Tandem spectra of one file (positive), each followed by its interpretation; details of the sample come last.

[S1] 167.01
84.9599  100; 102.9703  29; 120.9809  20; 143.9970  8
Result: Likely calcium adduct ion: CaC3H8N2O2Na+. tR 442 s.

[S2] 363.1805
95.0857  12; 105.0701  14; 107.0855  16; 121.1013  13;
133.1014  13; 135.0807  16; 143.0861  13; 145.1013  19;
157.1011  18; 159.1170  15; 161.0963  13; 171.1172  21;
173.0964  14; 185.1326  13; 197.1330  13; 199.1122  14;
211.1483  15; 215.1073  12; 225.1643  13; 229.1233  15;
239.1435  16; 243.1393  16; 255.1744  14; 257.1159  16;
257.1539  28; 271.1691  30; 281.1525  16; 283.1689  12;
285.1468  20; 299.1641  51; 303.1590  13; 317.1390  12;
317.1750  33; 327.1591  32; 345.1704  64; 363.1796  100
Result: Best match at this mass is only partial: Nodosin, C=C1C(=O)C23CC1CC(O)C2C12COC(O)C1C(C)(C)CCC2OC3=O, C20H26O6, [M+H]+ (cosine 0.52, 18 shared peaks). By mass alone: 171.1172 C13H15+, 159.1170 C12H15+, 143.0861 C11H11+, 135.0807 C9H11O+, 133.1014 C10H13+, 121.1013 C9H13+, 107.0855 C8H11+, 105.0701 C8H9+, 95.0857 C7H11+. tR 438 s.

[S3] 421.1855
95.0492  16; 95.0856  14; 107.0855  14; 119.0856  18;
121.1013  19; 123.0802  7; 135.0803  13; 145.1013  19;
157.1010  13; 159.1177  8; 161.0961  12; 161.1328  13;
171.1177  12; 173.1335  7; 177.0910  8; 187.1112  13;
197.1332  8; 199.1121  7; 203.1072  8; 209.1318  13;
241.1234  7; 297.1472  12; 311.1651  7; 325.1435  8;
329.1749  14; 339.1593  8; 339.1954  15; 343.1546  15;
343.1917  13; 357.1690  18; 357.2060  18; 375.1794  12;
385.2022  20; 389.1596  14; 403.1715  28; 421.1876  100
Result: By mass alone: 173.1335 C13H17+, 171.1177 C13H15+, 161.1328 C12H17+, 159.1177 C12H15+, 121.1013 C9H13+, 119.0856 C9H11+, 107.0855 C8H11+, 95.0856 C7H11+. tR 446 s.

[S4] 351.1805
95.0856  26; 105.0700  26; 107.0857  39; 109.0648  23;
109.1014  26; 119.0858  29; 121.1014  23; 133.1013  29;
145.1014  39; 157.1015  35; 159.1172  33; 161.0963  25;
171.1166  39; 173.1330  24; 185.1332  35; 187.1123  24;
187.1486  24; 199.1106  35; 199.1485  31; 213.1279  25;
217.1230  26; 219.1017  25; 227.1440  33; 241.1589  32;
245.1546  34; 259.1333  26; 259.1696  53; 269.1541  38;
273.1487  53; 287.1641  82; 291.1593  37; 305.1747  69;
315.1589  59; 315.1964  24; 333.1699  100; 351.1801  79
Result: By mass alone: 173.1330 C13H17+, 171.1166 C13H15+, 159.1172 C12H15+, 133.1013 C10H13+, 121.1014 C9H13+, 119.0858 C9H11+, 109.1014 C8H13+, 107.0857 C8H11+, 105.0700 C8H9+, 95.0856 C7H11+. tR 448 s.

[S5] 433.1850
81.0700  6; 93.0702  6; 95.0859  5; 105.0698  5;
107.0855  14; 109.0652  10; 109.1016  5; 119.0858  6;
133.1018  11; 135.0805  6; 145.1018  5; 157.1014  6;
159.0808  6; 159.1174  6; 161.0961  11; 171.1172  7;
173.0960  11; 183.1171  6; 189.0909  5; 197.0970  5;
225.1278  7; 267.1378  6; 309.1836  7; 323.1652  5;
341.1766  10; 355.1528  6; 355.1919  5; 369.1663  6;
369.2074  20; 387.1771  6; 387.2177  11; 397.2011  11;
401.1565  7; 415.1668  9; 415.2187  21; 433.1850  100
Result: Likely metal adduct ion. tR 458 s.

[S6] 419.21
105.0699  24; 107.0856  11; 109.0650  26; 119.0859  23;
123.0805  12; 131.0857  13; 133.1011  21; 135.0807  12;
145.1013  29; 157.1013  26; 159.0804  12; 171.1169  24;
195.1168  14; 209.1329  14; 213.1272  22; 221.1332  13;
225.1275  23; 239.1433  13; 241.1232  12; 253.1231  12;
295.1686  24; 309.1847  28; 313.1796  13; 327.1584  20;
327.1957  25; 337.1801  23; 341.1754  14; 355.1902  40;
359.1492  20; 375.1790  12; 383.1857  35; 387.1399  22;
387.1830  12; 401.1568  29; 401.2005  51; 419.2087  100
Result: By mass alone: 171.1169 C13H15+, 135.0807 C9H11O+, 133.1011 C10H13+, 131.0857 C10H11+, 119.0859 C9H11+, 109.0650 C7H9O+, 107.0856 C8H11+, 105.0699 C8H9+. tR 454 s.

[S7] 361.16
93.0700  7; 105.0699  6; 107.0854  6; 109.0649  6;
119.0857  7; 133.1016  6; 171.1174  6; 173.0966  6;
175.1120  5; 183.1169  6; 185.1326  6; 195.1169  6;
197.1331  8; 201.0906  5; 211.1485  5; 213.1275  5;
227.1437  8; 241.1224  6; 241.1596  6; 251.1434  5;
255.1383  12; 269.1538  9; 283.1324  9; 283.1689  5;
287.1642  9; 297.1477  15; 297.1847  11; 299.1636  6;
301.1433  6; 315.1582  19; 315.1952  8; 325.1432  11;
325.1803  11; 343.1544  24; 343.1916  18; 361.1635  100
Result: By mass alone: 171.1174 C13H15+, 133.1016 C10H13+, 119.0857 C9H11+, 107.0854 C8H11+, 105.0699 C8H9+, 93.0700 C7H9+. tR 445 s.

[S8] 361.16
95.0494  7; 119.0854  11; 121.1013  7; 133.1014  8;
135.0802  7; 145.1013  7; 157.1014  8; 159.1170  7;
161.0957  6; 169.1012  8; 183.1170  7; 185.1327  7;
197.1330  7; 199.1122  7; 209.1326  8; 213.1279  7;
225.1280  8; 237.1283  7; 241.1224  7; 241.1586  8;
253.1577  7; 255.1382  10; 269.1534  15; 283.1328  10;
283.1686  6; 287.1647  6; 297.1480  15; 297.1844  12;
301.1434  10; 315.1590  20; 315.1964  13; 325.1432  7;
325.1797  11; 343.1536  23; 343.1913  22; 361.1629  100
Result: By mass alone: 169.1012 C13H13+, 159.1170 C12H15+, 133.1014 C10H13+, 121.1013 C9H13+, 119.0854 C9H11+, 95.0494 C6H7O+. tR 450 s.

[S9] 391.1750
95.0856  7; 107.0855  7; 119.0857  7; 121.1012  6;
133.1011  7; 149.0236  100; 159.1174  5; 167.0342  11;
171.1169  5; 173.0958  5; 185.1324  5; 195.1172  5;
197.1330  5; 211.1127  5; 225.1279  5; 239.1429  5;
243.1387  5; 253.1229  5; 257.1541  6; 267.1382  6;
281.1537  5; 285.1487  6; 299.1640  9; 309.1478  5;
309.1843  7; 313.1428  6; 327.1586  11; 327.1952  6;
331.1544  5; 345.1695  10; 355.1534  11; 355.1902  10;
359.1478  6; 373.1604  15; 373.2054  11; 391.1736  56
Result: By mass alone: 171.1169 C13H15+, 133.1011 C10H13+, 121.1012 C9H13+, 119.0857 C9H11+, 107.0855 C8H11+, 95.0856 C7H11+. tR 437 s.

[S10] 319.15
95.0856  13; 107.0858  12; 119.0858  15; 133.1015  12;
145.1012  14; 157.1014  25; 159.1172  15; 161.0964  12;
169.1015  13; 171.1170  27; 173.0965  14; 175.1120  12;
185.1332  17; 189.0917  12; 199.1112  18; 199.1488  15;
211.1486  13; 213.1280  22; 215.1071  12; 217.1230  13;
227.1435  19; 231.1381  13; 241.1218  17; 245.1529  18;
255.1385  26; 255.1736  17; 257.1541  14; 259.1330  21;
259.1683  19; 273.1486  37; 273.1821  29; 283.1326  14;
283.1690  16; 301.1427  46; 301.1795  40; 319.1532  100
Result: By mass alone: 169.1015 C13H13+, 159.1172 C12H15+, 133.1015 C10H13+, 119.0858 C9H11+, 107.0858 C8H11+, 95.0856 C7H11+. tR 437 s.

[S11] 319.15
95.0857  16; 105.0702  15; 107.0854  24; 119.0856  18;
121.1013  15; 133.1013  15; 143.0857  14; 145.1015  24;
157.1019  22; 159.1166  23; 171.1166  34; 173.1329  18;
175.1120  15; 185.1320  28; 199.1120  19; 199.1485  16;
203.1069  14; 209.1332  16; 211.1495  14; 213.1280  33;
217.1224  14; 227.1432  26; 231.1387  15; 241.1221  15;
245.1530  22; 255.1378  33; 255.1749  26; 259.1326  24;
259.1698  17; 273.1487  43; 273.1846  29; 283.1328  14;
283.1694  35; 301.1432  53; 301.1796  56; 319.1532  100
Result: By mass alone: 173.1329 C13H17+, 159.1166 C12H15+, 143.0857 C11H11+, 133.1013 C10H13+, 121.1013 C9H13+, 119.0856 C9H11+, 107.0854 C8H11+, 105.0702 C8H9+, 95.0857 C7H11+. tR 451 s.

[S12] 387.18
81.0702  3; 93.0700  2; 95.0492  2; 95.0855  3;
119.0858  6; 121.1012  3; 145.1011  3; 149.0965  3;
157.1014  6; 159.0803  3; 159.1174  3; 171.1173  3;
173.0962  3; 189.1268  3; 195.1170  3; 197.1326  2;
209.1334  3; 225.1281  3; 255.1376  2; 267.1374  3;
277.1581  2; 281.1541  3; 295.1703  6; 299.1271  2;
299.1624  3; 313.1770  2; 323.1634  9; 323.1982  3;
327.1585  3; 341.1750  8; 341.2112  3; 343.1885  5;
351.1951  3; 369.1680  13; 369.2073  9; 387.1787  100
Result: By mass alone: 171.1173 C13H15+, 159.1174 C12H15+, 149.0965 C10H13O+, 121.1012 C9H13+, 119.0858 C9H11+, 95.0855 C7H11+, 93.0700 C7H9+, 81.0702 C6H9+. tR 458 s.

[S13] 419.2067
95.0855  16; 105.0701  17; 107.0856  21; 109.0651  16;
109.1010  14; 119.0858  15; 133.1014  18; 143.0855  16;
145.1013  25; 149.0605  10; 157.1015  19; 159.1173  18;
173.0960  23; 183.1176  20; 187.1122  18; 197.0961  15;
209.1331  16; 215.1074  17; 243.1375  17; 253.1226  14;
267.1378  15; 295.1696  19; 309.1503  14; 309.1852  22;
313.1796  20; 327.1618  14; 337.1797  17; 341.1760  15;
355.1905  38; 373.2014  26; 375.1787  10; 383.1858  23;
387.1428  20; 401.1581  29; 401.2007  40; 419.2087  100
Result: By mass alone: 159.1173 C12H15+, 143.0855 C11H11+, 133.1014 C10H13+, 119.0858 C9H11+, 109.1010 C8H13+, 109.0651 C7H9O+, 107.0856 C8H11+, 105.0701 C8H9+, 95.0855 C7H11+. tR 440 s.

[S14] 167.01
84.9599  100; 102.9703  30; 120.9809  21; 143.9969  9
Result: Likely calcium adduct ion: CaC3H8N2O2Na+. tR 454 s.

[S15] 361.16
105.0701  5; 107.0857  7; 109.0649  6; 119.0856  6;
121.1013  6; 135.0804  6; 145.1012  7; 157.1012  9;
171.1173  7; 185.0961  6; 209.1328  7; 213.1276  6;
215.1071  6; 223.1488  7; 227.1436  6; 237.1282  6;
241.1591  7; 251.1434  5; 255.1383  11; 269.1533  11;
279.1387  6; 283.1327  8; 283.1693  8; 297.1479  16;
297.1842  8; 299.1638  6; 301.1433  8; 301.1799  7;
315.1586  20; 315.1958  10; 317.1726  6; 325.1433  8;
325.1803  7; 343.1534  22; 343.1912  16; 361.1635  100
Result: By mass alone: 171.1173 C13H15+, 121.1013 C9H13+, 119.0856 C9H11+, 107.0857 C8H11+, 105.0701 C8H9+. tR 439 s.

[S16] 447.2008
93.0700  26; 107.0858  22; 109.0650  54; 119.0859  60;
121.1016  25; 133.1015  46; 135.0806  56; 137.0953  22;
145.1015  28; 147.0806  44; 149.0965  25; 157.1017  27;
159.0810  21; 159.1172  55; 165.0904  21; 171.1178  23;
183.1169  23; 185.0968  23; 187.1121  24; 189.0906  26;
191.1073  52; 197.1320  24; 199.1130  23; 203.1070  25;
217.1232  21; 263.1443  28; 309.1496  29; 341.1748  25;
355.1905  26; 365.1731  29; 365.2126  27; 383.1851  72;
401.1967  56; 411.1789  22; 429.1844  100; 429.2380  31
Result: By mass alone: 171.1178 C13H15+, 159.1172 C12H15+, 149.0965 C10H13O+, 133.1015 C10H13+, 121.1016 C9H13+, 119.0859 C9H11+, 109.0650 C7H9O+, 107.0858 C8H11+, 93.0700 C7H9+. tR 440 s.

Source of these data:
Source given for the study: environmental samples
Instrument: Q Exactive
Material: seawater dissolved organic matter
Latitude and longitude as deposited: 34.85 N, 121.47 W
Method: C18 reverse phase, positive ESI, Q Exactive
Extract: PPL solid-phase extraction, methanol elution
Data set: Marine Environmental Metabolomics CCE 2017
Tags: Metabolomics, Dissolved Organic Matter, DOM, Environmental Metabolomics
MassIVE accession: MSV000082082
